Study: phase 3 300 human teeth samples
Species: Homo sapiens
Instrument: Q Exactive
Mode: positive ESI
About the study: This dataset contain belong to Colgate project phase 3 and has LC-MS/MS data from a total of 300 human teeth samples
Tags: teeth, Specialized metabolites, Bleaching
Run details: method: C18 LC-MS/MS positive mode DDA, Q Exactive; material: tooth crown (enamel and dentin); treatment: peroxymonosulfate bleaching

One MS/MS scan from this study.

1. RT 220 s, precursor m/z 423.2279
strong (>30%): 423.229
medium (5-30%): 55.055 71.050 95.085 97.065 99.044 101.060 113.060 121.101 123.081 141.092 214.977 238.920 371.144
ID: By mass alone: 141.092 C8H13O2+, 121.101 C9H13+, 113.060 C6H9O2+, 101.060 C5H9O2+, 99.044 C5H7O2+, 97.065 C6H9O+, 95.085 C7H11+, 71.050 C4H7O+, 55.055 C4H7+. Tentative formulas, best first: C25H31N2O4+ (score 0.49, explains 68%); C17H35N4O6S+ (score 0.09, explains 72%).
